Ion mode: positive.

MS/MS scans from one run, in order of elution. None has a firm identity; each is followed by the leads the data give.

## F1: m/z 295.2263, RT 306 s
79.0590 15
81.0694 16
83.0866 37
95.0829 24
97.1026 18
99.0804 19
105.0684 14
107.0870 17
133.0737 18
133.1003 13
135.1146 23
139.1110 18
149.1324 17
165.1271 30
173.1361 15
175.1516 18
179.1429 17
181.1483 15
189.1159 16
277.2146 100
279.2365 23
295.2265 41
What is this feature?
Tentative composition C18H31O3+.

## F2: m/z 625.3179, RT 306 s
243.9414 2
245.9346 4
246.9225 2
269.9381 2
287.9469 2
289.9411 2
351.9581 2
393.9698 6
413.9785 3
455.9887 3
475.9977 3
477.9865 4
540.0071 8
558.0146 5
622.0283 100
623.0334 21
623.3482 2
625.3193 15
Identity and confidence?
Tentative composition C30H50NaO12+. Another ion of the same compound would help confirm this. Much of the strong signal is not assigned to this ion.

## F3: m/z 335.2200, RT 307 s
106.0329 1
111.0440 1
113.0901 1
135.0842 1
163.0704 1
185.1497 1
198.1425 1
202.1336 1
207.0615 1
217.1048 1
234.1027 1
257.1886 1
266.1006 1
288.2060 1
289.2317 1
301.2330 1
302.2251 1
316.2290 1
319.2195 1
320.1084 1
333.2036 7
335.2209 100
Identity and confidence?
Tentative composition C18H32NaO4+. A better scan would help confirm this.

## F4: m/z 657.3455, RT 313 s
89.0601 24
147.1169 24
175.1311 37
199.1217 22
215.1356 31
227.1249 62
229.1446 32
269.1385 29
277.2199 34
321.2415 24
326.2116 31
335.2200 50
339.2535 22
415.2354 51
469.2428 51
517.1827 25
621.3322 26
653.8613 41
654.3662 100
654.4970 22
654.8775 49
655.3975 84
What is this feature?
Tentative composition C31H54NaO13+. Another ion of the same compound would help confirm this.

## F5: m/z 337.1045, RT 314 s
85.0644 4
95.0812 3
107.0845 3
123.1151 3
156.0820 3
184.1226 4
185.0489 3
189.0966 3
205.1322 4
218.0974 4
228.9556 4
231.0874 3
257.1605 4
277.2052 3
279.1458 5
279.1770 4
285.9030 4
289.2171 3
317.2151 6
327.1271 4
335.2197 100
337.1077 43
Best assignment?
Tentative composition C18H18NaO5+. A better scan would help confirm this.

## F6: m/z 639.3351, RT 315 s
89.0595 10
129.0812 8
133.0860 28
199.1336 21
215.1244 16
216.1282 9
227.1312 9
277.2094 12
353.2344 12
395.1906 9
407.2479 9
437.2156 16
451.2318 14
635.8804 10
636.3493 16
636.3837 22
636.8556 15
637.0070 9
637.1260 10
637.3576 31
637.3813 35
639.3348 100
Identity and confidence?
Tentative composition C31H52NaO12+. A better scan would help confirm this.

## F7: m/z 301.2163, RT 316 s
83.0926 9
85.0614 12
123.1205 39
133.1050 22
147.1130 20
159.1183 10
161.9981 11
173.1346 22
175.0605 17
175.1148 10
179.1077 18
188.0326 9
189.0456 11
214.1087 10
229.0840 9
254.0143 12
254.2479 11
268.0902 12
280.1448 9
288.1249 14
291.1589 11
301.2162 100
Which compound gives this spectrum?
Tentative composition C20H29O2+. Much of the strong signal is not assigned to this ion.

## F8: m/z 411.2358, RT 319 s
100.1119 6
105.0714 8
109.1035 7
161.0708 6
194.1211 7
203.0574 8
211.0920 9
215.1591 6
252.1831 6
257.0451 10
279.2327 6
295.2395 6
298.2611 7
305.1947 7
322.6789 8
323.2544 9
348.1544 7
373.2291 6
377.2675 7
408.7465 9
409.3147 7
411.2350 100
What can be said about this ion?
Ion formula C20H36NaO7+; adduct and structure open. Another ion of the same compound would help confirm this.

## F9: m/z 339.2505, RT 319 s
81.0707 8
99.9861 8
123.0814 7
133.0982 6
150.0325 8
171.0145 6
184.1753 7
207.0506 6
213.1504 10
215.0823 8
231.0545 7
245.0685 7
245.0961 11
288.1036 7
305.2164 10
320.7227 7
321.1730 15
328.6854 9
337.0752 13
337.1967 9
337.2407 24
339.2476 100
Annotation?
Unknown.

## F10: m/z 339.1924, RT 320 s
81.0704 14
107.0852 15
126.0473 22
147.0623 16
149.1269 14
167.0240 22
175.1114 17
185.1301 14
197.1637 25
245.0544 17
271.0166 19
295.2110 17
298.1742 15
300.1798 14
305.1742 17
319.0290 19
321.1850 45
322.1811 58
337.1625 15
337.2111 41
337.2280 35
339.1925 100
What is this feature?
Tentative composition C20H28NaO3+. A better scan would help confirm this.

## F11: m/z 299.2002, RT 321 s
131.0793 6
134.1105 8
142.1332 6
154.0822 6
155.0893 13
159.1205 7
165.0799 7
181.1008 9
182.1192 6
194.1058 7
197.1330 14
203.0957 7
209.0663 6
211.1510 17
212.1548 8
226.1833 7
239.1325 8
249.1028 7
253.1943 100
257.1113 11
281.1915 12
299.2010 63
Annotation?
Ion formula C20H27O2+; adduct and structure open. A better scan would help confirm this.

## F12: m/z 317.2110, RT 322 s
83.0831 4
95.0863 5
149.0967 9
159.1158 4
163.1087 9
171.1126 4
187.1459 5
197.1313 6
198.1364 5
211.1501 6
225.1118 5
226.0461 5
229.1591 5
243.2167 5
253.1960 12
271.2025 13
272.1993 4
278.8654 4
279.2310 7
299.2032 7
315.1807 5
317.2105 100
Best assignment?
Tentative composition C20H29O3+.

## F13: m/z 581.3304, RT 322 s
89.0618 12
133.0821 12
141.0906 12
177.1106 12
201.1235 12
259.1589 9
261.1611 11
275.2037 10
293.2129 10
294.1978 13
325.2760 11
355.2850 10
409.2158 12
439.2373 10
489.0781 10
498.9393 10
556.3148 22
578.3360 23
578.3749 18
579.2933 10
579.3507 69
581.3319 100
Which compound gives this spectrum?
No annotation.

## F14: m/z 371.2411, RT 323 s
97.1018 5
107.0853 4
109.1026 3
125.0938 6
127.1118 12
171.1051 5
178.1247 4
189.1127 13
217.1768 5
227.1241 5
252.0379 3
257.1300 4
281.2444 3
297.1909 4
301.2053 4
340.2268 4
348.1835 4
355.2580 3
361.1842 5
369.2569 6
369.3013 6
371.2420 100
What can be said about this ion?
Small ions: 127.1118 C8H15O+, 97.1018 C7H13+.

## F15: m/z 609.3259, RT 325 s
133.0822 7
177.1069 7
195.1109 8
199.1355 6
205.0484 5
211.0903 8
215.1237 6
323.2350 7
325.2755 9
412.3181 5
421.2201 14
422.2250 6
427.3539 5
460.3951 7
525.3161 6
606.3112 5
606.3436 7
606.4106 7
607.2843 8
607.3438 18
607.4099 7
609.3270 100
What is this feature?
Tentative composition C30H50NaO11+. Another ion of the same compound would help confirm this.

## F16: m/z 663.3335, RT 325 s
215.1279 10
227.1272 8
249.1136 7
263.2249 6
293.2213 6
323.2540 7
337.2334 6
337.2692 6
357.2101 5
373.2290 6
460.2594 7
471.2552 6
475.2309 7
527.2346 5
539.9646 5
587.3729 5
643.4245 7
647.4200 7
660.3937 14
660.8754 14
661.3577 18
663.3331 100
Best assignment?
Tentative composition C33H52NaO12+. A better scan would help confirm this.

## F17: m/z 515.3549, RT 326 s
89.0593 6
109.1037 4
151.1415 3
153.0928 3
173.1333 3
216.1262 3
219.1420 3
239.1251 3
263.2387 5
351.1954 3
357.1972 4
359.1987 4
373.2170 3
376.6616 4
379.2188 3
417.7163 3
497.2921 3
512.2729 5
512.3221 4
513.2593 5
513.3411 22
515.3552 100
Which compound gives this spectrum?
Small ions: 173.1333 C13H17+.

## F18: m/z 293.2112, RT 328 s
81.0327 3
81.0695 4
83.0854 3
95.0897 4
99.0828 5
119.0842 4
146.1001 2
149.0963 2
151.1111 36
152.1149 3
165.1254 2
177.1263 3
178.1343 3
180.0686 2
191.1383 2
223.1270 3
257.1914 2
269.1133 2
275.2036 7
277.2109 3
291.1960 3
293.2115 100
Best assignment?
Tentative composition C18H29O3+.

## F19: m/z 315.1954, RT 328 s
131.0862 4 C10H11+
145.0587 7
151.1123 4
153.1003 3
157.0671 10
171.0480 4
171.0801 16 C12H11O+
171.1125 5
187.1114 100 C13H15O+
188.1119 9
199.1123 22 C14H15O+
209.1360 7
213.1272 17 C15H17O+
214.1321 4
227.1469 11
227.1801 4 C17H23+
251.1805 5 C19H23+
273.1545 4
279.2271 4
295.2191 9
296.2250 4
315.1959 99 precursor
What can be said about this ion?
[M+H]+ of C20H26O3; best candidate, uncertain: CC(C)c1ccc2c(c1)C(=O)CC1C(C)(C(=O)O)CCCC21C. Class: Prenol lipids. Confidence 0.64.
Chance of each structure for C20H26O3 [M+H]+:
- CC(C)c1ccc2c(c1)C(=O)CC1C(C)(C(=O)O)CCCC21C, p=0.64
- CC(C)c1ccc2c(c1)C(=O)CC1C(C)(C)CCCC21C(=O)O, p=0.06
- CC(C)c1ccc2c(c1)C(=O)CC1C(C)(OC=O)CCCC21C, p=0.05
- CC(C)c1ccc2c(c1)CC(=O)C1C(C)(C(=O)O)CCCC21C, p=0.04
- CC(C)c1ccc2c(c1)C(=O)CC1(C)C(C(=O)O)CCCC21C, p=0.04
- something else, p=0.17

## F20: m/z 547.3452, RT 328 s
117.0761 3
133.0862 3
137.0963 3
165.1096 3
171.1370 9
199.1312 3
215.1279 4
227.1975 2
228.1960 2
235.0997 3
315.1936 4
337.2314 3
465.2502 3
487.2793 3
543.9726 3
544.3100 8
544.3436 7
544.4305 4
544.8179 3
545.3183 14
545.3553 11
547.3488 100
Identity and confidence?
Tentative composition C26H52NaO10+. The call may need more than this one scan.

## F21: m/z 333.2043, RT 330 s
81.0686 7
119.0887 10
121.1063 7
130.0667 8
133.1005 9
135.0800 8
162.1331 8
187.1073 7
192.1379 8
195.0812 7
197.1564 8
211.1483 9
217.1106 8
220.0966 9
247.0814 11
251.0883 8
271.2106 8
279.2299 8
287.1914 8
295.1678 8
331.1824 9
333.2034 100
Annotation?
Tentative composition C18H30NaO4+. Another ion of the same compound would help confirm this.

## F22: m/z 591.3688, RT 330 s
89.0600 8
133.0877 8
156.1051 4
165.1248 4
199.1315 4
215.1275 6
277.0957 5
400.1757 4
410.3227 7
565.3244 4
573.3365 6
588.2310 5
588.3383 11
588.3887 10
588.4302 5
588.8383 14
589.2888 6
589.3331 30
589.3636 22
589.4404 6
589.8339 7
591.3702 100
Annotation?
Small ions: 89.0600 C4H9O2+.
